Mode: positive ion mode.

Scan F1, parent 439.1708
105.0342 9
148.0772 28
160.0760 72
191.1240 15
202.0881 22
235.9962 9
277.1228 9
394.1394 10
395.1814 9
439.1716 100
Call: Precursor loses CO2 to 395.1814. Likely formula C20H26N2O9 ([M+H]+, ion C20H27N2O9+). A better scan would help confirm this. Elutes at 83 s.
Candidates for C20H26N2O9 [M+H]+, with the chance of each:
- CNCCc1c[nH]c2ccc(OC3OC(COC(=O)CC(=O)O)C(O)C(O)C3O)cc12 (in silico) 14%
- not listed 86%

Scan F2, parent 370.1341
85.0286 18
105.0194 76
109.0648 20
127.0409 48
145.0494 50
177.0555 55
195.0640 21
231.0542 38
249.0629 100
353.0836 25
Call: The ion is C13H24NO11+. A better scan would help confirm this. Elutes at 83 s.

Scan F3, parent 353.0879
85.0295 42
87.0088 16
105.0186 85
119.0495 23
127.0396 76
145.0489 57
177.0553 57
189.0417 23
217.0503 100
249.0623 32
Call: Precursor loses C6H8O6 to 177.0553. Ion formula probably C16H17O9+. Elutes at 83 s.

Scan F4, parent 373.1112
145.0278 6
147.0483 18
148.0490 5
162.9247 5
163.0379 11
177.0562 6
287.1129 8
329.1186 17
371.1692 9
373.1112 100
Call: Precursor loses C3H2O3 to 287.1129. Ion formula probably C14H22NaO10+. A better scan would help confirm this. Elutes at 85 s.

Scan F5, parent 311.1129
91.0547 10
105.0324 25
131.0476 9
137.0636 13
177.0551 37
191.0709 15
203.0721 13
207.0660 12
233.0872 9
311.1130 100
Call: Fragment formulas: 207.0660 C11H11O4+, 203.0721 C12H11O3+, 191.0709 C11H11O3+, 177.0551 C10H9O3+, 91.0547 C7H7+. The ion is C15H19O7+. Elutes at 88 s.

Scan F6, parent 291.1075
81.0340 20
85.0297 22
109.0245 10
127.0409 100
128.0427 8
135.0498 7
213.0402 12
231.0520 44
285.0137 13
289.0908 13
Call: The ion is C12H19O8+. A better scan would help confirm this. Much of the strong signal is not assigned to this ion. Elutes at 89 s.

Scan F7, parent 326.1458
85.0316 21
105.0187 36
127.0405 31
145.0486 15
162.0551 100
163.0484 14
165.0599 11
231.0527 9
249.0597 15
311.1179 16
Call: The ion is C12H24NO9+. A better scan would help confirm this. Elutes at 90 s.

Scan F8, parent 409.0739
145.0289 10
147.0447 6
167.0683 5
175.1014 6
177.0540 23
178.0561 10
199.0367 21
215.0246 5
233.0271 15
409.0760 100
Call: The ion is C16H18NaO11+. A better scan would help confirm this. Elutes at 93 s.

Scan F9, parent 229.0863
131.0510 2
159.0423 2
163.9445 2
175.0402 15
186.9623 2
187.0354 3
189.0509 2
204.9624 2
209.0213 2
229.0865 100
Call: The ion is C14H13O3+. Elutes at 95 s.

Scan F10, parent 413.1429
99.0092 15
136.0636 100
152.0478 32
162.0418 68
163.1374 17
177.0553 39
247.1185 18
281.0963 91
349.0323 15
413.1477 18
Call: Assigned ions: 177.0553 C10H9O3+, 162.0418 C6H4N5O+. [M+H]+ of C15H20N6O8; probably N6-Threonylcarbamoyladenosine, CC(O)C(NC(=O)Nc1ncnc2c1ncn2C1OC(CO)C(O)C1O)C(=O)O or a near isomer. Elutes at 95 s.
Candidates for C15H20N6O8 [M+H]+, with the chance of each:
- N6-Threonylcarbamoyladenosine, CC(O)C(NC(=O)Nc1ncnc2c1ncn2C1OC(CO)C(O)C1O)C(=O)O 43%
- CC(O)C(NC(=O)Nc1ncnc2c1ncn2C1(CO)OCC(O)C1O)C(=O)O 7%
- CC(O)C(NC(=O)Nc1ncnc2c1ncn2C1(O)COC(CO)C1O)C(=O)O 4%
- not listed 46%

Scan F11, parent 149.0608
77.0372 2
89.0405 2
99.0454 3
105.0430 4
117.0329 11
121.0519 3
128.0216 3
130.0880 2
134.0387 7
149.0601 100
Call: Precursor loses C2H4O2 to 89.0405. Ion formula probably C9H9O2+. A better scan would help confirm this. Elutes at 96 s.

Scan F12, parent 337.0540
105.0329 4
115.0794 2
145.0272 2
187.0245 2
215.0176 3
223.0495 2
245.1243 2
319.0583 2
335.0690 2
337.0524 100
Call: The ion is C13H14NaO9+. Another ion of the same compound would help confirm this. Elutes at 98 s.

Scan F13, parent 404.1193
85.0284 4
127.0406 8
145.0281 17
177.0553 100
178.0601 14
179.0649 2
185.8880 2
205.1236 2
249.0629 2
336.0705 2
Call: Peaks explained: 177.0553 C10H9O3+, 145.0281 C9H5O2+, 85.0284 C4H5O2+. Likely O-Feruloylgalactaric acid, COc1cc(C=CC(=O)OC(C(=O)O)C(O)C(O)C(O)C(=O)O)ccc1O (C16H18O11, [M+NH4]+). Elutes at 99 s.
Candidates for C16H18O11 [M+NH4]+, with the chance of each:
- O-Feruloylgalactaric acid, COc1cc(C=CC(=O)OC(C(=O)O)C(O)C(O)C(O)C(=O)O)ccc1O 78%
- not listed 22%

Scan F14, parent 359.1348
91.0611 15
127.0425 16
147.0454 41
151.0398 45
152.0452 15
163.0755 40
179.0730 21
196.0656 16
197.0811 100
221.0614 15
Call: Precursor loses C6H10O5 to 197.0811, C6H12O6 to 179.0730. Fragments: 197.0811 C10H13O4+, 163.0755 C10H11O2+, 151.0398 C8H7O3+, 147.0454 C9H7O2+. Likely formula C16H22O9 ([M+H]+, ion C16H23O9+). Elutes at 100 s.

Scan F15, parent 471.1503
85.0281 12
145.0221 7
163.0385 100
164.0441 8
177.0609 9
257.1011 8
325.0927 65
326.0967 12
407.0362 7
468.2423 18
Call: Precursor loses C6H10O4 to 325.0927. Fragments: 325.0927 C15H17O8+, 163.0385 C9H7O3+, 85.0281 C4H5O2+. Likely formula C21H26O12 ([M+H]+, ion C21H27O12+). Elutes at 100 s.
Candidates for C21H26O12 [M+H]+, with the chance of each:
- CC1OC(OCC2OC(Oc3ccc4ccc(=O)oc4c3)C(O)C(O)C2O)C(O)C(O)C1O 38%
- CC1OC(OC2C(Oc3ccc4ccc(=O)oc4c3)OC(CO)C(O)C2O)C(O)C(O)C1O 9%
- not listed 53%

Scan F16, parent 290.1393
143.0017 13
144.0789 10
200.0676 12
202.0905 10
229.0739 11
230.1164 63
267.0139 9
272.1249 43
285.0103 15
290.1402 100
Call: Likely formula C16H19NO4 ([M+H]+, ion C16H20NO4+). Elutes at 101 s.

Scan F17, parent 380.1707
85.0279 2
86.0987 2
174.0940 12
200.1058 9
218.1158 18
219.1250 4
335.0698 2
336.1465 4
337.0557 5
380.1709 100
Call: Peaks explained: 336.1465 C17H22NO6+, 219.1250 C10H19O5+, 85.0279 C4H5O2+. Ion formula probably C19H26NO7+. Elutes at 102 s.
Candidates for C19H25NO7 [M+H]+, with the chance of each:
- Bruceolline M, CC(C)(O)C(=O)Cc1cn(C2OC(CO)C(O)C(O)C2O)c2ccccc12 20%
- Cc1cncc(C(=O)C(CCCCC(=O)O)(C(=O)O)C(=O)COC(C)C)c1 3%
- not listed 77%

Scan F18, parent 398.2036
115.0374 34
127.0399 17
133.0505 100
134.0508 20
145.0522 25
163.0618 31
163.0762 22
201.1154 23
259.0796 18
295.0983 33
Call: Main product ions: 163.0762 C10H11O2+, 163.0618 C6H11O5+, 133.0505 C5H9O4+. Ion formula probably C16H32NO10+. Elutes at 103 s.

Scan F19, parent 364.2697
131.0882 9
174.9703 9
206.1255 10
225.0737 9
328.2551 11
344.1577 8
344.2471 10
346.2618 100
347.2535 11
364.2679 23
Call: Likely formula C18H37NO6 ([M+H]+, ion C18H38NO6+). A better scan would help confirm this. Elutes at 104 s.
Candidates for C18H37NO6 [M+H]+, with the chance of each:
- OCCCC(O)CCCCCCCCC(O)C1NC(CO)C(O)C1O 10%
- OCCCC(O)C(O)CCCCCCCCC1NC(CO)C(O)C1O 4%
- OCCCCC(O)CCCCCCCC(O)C1NC(CO)C(O)C1O (in silico) 4%
- not listed 82%

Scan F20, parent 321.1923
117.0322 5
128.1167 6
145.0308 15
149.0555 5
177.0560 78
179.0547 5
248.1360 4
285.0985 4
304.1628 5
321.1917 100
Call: Ion formula probably C16H25N4O3+. A better scan would help confirm this. Elutes at 105 s.

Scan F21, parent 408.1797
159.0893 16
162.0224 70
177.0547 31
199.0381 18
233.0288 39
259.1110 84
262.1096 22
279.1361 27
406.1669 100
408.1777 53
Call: Precursor loses C5H7NO3 to 279.1361. No confident formula. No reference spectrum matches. Elutes at 108 s.

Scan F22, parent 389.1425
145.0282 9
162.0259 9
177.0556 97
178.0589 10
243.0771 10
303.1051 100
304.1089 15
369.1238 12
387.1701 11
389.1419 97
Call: Likely formula C15H26O10 ([M+Na]+, ion C15H26NaO10+). A better scan would help confirm this. Elutes at 110 s.

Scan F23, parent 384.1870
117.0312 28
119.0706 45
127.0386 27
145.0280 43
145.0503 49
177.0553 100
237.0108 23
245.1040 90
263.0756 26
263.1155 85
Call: Assigned ions: 177.0553 C10H9O3+, 145.0503 C6H9O4+, 145.0280 C9H5O2+, 127.0386 C6H7O3+, 119.0706 C5H11O3+. Ion formula probably C15H30NO10+. Elutes at 110 s.

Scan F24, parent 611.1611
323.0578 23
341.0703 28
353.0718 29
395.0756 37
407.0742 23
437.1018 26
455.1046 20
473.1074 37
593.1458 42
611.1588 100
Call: Assigned ions: 473.1074 C23H21O11+, 455.1046 C16H23O15+, 353.0718 C12H17O12+, 323.0578 C18H11O6+. The ion is C27H31O16+. Elutes at 110 s.

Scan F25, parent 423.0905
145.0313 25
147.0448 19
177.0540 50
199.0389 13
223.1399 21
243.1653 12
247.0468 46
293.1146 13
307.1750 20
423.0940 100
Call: Ion formula probably C17H20NaO11+. A better scan would help confirm this. Elutes at 112 s.

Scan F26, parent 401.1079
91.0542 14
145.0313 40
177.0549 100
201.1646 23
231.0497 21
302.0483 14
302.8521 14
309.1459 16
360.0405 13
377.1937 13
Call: Peaks explained: 231.0497 C9H11O7+, 177.0549 C10H9O3+, 91.0542 C7H7+. Ion formula probably C17H21O11+. Elutes at 113 s.

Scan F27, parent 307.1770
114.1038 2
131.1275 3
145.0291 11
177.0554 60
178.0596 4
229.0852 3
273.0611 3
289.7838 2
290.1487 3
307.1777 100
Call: Likely formula C15H22N4O3 ([M+H]+, ion C15H23N4O3+). A better scan would help confirm this. Elutes at 115 s.
Candidates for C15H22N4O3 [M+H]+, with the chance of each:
- Feruloyl agmatine, COc1cc(C=CC(=O)NCCCCNC(=N)N)ccc1O 28%
- not listed 72%

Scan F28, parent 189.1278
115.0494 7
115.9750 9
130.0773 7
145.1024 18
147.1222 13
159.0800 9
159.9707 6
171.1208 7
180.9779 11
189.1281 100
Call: Assigned ions: 159.0800 C11H11O+, 145.1024 C11H13+. Likely formula C13H16O ([M+H]+, ion C13H17O+). Elutes at 117 s.

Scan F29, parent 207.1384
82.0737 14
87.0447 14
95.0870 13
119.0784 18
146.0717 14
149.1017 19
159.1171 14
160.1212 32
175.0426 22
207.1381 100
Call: Peaks explained: 159.1171 C12H15+, 87.0447 C4H7O2+. The ion is C13H19O2+. Elutes at 117 s.

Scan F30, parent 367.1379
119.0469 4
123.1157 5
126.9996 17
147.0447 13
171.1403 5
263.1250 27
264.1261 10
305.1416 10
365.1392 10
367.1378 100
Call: Ion formula probably C16H24NaO8+. A better scan would help confirm this. Elutes at 117 s.

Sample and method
Sample origin: Citrus sinensis
Instrument: maXis 4G
Preparation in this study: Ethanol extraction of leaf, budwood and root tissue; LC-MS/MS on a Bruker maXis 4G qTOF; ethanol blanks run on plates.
Sample metadata: disease rating: 1; extract: ethanol; strain: Ruby Red scion; health: Non-Survivor; material: Leaf; setting: orchard grove; genotype: rootstock 897 (Cleo x Flying Dragon Trifoliate)
Study: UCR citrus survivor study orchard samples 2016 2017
